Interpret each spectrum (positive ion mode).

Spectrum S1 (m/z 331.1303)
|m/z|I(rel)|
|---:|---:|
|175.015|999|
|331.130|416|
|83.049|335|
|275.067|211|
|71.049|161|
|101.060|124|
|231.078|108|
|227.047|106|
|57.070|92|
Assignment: Ion formula probably C17H24KO4+. This ion alone may not settle the call. Estimated probability 0.58. It comes off at 6.1 min.
Annotated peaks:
- 57.070: C4H9+
- 71.049: C4H7O+
- 83.049: C5H7O+
- 101.060: C5H9O2+
- 175.015: C8H8KO2+ loss of C9H16O2
- 227.047: C12H12KO2+ loss of C5H12O2
- 231.078: C12H16KO2+ loss of C5H8O2
- 275.067: C13H16KO4+ loss of C4H8
- 331.130: C17H24KO4+ (precursor)

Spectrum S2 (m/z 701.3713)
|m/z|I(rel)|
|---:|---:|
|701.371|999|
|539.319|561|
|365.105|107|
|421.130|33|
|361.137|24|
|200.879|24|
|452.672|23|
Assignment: Ion formula probably C33H58NaO14+. This scan alone may not settle the call. Estimated probability 0.70. It comes off at 6.5 min.
Annotated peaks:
- 365.105: C12H22NaO11+
- 539.319: C27H48NaO9+ loss of C6H10O5
- 701.371: C33H58NaO14+ (precursor)

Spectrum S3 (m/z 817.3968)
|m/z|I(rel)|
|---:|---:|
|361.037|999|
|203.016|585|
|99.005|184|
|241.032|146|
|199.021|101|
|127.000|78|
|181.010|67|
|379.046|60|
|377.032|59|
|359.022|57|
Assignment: Tentatively Betavulgaroside IV, CC1(C)CCC2(C(=O)O)CCC3(C)C(=CCC4C5(C)CCC(OC6OC(C(=O)O)C(O)C(OC(OCC(=O)O)C(O)C(=O)O)C6O)C(C)(C)C5CCC43C)C2C1 or a related isomer (C41H62O15, [M+Na]+). Estimated probability 0.50. It comes off at 6.2 min.
Annotated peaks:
- 99.005: C2H4NaO3+
- 127.000: C3H4NaO4+
- 181.010: C6H6NaO5+
- 199.021: C6H8NaO6+
- 203.016: C5H8NaO7+
- 241.032: C8H10NaO7+
- 359.022: C11H12NaO12+
- 361.037: C11H14NaO12+
- 377.032: C11H14NaO13+
- 379.046: C20H11O8+
Structure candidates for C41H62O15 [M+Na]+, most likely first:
- Betavulgaroside IV, CC1(C)CCC2(C(=O)O)CCC3(C)C(=CCC4C5(C)CCC(OC6OC(C(=O)O)C(O)C(OC(OCC(=O)O)C(O)C(=O)O)C6O)C(C)(C)C5CCC43C)C2C1, p=50%
- other, p=50%

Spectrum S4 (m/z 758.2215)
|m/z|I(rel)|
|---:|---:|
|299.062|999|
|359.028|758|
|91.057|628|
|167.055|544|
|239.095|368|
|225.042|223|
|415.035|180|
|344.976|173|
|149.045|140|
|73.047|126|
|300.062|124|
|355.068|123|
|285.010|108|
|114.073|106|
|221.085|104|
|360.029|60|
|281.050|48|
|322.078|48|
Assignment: Likely siloxane background ion. Estimated probability 0.95. It comes off at 9.2 min.

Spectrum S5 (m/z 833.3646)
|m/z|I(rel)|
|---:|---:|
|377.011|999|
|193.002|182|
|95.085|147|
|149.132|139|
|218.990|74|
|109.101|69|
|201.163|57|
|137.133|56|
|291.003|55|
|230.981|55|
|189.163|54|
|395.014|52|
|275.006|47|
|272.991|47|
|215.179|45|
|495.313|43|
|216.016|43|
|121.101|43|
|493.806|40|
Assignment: Small ions: 149.132 C11H17+, 137.133 C10H17+, 109.101 C8H13+, 95.085 C7H11+. No formula scored well. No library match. It comes off at 6.2 min.

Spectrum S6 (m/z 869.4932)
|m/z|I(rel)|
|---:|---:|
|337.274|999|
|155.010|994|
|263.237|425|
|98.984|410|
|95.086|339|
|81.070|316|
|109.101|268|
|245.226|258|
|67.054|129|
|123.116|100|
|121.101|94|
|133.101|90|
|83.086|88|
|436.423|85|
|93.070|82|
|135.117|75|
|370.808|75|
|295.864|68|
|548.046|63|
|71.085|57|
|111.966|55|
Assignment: Likely the lipid LPA 18:2 (C21H39O7P, [2M+H]+). This ion alone may not settle the call. Estimated probability 0.72. It comes off at 7.9 min.
Annotated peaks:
- 67.054: C5H7+
- 71.085: C5H11+
- 81.070: C6H9+
- 83.086: C6H11+
- 93.070: C7H9+
- 95.086: C7H11+
- 98.984: H4O4P+
- 109.101: C8H13+
- 121.101: C9H13+
- 123.116: C9H15+
- 133.101: C10H13+
- 135.117: C10H15+
- 155.010: C3H8O5P+
- 245.226: C18H29+
- 263.237: C18H31O+
- 337.274: C21H37O3+

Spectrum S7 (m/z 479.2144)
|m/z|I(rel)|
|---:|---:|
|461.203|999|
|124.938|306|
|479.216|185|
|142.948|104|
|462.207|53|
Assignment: Mass differences fit H2O to 461.203. Candidate ion formulas, none certain: C22H41O5P2S+ (64% of fragment height). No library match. It comes off at 7.9 min.

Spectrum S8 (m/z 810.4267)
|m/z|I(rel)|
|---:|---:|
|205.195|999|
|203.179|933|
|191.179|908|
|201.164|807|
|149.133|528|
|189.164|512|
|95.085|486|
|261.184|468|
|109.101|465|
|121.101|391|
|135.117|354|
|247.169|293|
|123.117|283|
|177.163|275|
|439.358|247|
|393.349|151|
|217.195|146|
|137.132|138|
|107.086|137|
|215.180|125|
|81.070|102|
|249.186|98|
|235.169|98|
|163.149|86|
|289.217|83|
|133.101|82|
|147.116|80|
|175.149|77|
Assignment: Ion C41H64NO15+, likely [M+NH4]+ of C41H60O15; structure open. Estimated probability 0.70. It comes off at 6.1 min.
Annotated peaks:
- 81.070: C6H9+
- 95.085: C7H11+
- 107.086: C8H11+
- 109.101: C8H13+
- 121.101: C9H13+
- 123.117: C9H15+
- 133.101: C10H13+
- 135.117: C10H15+
- 137.132: C10H17+
- 147.116: C11H15+
- 149.133: C11H17+
- 163.149: C12H19+
- 175.149: C13H19+
- 177.163: C13H21+
- 189.164: C14H21+
- 191.179: C14H23+
- 201.164: C15H21+
- 203.179: C15H23+
- 205.195: C15H25+
- 215.180: C16H23+
- 217.195: C16H25+
- 235.169: C15H23O2+
- 247.169: C16H23O2+
- 249.186: C16H25O2+
- 261.184: C17H25O2+
- 289.217: C19H29O2+
- 439.358: C30H47O2+
Structure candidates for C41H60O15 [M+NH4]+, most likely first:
- Betavulgaroside II, CC1(C)CCC2(C(=O)O)CCC3(C)C(=CCC4C5(C)CCC(OC6OC(C(=O)O)C7OC(O)(C(=O)O)C(OCC(=O)O)OC7C6O)C(C)(C)C5CCC43C)C2C1, p=19%
- CC1(C)CCC2(C(=O)OC3OC(C(=O)O)C(O)C(O)C3O)CCC3(C)C(=CCC4C5(C)CCC(OC6OC(C(=O)O)C(=O)OC6O)C(C)(C)C5CCC43C)C2C1 (in silico), p=4%
- other, p=77%

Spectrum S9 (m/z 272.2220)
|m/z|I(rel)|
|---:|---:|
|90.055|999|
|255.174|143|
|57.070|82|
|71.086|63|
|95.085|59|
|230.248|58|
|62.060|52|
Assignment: Tentatively the lipid FA 12:0 amide of alanine (C15H29NO3, [M+H]+). Estimated probability 0.89. It comes off at 7.6 min.
Annotated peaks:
- 57.070: C4H9+
- 62.060: C2H8NO+
- 71.086: C5H11+
- 90.055: C3H8NO2+ loss of C12H22O
- 95.085: C7H11+ loss of C8H19NO3

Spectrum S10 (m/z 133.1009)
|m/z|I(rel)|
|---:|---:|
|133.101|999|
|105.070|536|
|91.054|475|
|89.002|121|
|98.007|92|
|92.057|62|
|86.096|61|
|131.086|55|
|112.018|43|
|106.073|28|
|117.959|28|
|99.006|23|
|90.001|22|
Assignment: Mass differences fit C2H4 to 105.070, C3H6 to 91.054. Small ions: 131.086 C10H11+, 105.070 C8H9+, 91.054 C7H7+. No formula scored well. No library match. It comes off at 6.7 min.

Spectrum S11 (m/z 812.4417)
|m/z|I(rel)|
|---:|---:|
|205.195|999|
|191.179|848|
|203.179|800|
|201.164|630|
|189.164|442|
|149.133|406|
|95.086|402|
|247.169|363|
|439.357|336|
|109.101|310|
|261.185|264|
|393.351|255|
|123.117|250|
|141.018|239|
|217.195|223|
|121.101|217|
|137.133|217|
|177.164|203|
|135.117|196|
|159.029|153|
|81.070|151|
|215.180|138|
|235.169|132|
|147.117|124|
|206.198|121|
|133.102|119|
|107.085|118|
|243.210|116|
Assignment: Tentatively Betavulgaroside IV, CC1(C)CCC2(C(=O)O)CCC3(C)C(=CCC4C5(C)CCC(OC6OC(C(=O)O)C(O)C(OC(OCC(=O)O)C(O)C(=O)O)C6O)C(C)(C)C5CCC43C)C2C1 or a related isomer (C41H62O15, [M+NH4]+). Estimated probability 0.51. It comes off at 6.2 min.
Annotated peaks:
- 81.070: C6H9+
- 95.086: C7H11+
- 107.085: C8H11+
- 109.101: C8H13+
- 121.101: C9H13+
- 123.117: C9H15+
- 133.102: C10H13+
- 135.117: C10H15+
- 137.133: C10H17+
- 141.018: C6H5O4+
- 147.117: C11H15+
- 149.133: C11H17+
- 159.029: C6H7O5+
- 177.164: C13H21+
- 189.164: C14H21+
- 191.179: C14H23+
- 201.164: C15H21+
- 203.179: C15H23+
- 205.195: C15H25+
- 215.180: C16H23+
- 217.195: C16H25+
- 235.169: C15H23O2+
- 243.210: C18H27+
- 247.169: C16H23O2+
- 261.185: C17H25O2+
- 393.351: C29H45+
- 439.357: C30H47O2+
Structure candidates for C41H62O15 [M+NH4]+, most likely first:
- Betavulgaroside IV, CC1(C)CCC2(C(=O)O)CCC3(C)C(=CCC4C5(C)CCC(OC6OC(C(=O)O)C(O)C(OC(OCC(=O)O)C(O)C(=O)O)C6O)C(C)(C)C5CCC43C)C2C1, p=36%
- CC1C(OC2OC(C(=O)O)C(O)C(O)C2OC2OC(C(=O)O)C(O)C(O)C2O)CCC2(C)C1CCC1(C)C2CC=C2C3CC(C)(C(=O)O)CCC3(C)CCC21C, p=7%
- other, p=57%

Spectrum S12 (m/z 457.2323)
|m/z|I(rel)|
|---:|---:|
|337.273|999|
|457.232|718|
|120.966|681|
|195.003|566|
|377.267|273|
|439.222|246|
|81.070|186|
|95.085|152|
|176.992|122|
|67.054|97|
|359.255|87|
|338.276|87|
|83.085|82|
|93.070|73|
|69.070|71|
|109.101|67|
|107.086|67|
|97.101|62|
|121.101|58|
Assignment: Ion formula C21H39NaO7P+; adduct and structure open. It comes off at 7.9 min.

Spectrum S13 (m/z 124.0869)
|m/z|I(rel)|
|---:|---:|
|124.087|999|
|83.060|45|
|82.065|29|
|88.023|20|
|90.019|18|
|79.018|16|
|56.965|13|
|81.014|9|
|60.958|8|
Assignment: Ion formula C6H10N3+; adduct and structure open. It comes off at 7.4 min.

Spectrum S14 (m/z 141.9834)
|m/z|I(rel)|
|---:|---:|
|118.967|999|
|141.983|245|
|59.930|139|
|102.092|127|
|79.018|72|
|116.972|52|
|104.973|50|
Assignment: Likely inorganic or metal-containing ion. This scan alone may not settle the call. Estimated probability 0.78. It comes off at 8.4 min.

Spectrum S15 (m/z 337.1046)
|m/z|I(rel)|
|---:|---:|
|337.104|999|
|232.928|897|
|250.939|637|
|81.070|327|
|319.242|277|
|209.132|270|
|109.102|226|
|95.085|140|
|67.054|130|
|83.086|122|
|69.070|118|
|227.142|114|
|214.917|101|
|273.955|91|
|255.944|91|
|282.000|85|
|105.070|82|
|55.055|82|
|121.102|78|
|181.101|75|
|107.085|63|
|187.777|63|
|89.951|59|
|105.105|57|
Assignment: Ion formula probably C18H18NaO5+. The call may need more than this one scan. It comes off at 6.6 min.

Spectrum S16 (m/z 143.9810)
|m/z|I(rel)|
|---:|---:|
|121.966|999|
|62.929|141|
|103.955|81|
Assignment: Likely inorganic or metal-containing ion. Estimated probability 0.80. It comes off at 8.3 min.

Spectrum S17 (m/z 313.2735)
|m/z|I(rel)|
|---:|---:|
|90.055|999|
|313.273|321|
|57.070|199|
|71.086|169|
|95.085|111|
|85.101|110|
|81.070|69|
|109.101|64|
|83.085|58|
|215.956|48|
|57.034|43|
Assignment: Ion formula C19H37O3+; adduct and structure open. Much of the strong signal is not assigned to this ion. It comes off at 6.9 min.

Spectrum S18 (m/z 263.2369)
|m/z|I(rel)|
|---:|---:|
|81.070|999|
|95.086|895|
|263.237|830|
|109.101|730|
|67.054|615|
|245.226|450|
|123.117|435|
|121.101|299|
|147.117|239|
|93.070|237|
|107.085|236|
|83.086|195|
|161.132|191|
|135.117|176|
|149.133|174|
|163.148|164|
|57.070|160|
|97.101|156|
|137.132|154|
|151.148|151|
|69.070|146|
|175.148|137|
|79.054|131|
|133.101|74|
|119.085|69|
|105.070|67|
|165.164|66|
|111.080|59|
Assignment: Ion formula C18H31O+; adduct and structure open. Estimated probability 1.00. It comes off at 7.2 min.
Annotated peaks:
- 57.070: C4H9+
- 67.054: C5H7+ loss of C13H24O
- 69.070: C5H9+ loss of C13H22O
- 79.054: C6H7+ loss of C12H24O
- 81.070: C6H9+ loss of C12H22O
- 83.086: C6H11+ loss of C12H20O
- 93.070: C7H9+ loss of C11H22O
- 95.086: C7H11+ loss of C11H20O
- 97.101: C7H13+ loss of C11H18O
- 105.070: C8H9+ loss of C10H22O
- 107.085: C8H11+ loss of C10H20O
- 109.101: C8H13+ loss of C10H18O
- 111.080: C7H11O+ loss of C11H20
- 119.085: C9H11+ loss of C9H20O
- 121.101: C9H13+ loss of C9H18O
- 123.117: C9H15+ loss of C9H16O
- 133.101: C10H13+ loss of C8H18O
- 135.117: C10H15+ loss of C8H16O
- 137.132: C10H17+ loss of C8H14O
- 147.117: C11H15+ loss of C7H16O
- 149.133: C11H17+ loss of C7H14O
- 151.148: C11H19+ loss of C7H12O
- 161.132: C12H17+ loss of C6H14O
- 163.148: C12H19+ loss of C6H12O
- 165.164: C12H21+ loss of C6H10O
- 175.148: C13H19+ loss of C5H12O
- 245.226: C18H29+ loss of H2O
- 263.237: C18H31O+ (precursor)

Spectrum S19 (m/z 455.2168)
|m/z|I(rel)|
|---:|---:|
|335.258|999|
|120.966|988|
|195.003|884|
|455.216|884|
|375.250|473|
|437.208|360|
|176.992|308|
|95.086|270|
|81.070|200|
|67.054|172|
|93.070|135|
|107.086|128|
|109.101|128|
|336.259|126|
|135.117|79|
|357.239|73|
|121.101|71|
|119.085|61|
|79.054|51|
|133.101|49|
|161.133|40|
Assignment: Ion formula C21H37NaO7P+; adduct and structure open. Estimated probability 0.99. It comes off at 7.2 min.
Annotated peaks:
- 67.054: C5H7+
- 79.054: C6H7+
- 81.070: C6H9+
- 93.070: C7H9+
- 95.086: C7H11+
- 107.086: C8H11+
- 109.101: C8H13+
- 119.085: C9H11+
- 121.101: C9H13+
- 133.101: C10H13+
- 135.117: C10H15+
- 161.133: C12H17+
- 176.992: C3H7NaO5P+
- 195.003: C3H9NaO6P+
- 375.250: C21H36NaO4+ loss of HPO3
- 437.208: C21H35NaO6P+ loss of H2O
- 455.216: C21H37NaO7P+ (precursor)

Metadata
Organism listed for the study: Mammalia
Instrument: Q Exactive
Method: LC-MS/MS, Q Exactive, DDA
Extract: 50% methanol
Material: in vitro digested food
Project: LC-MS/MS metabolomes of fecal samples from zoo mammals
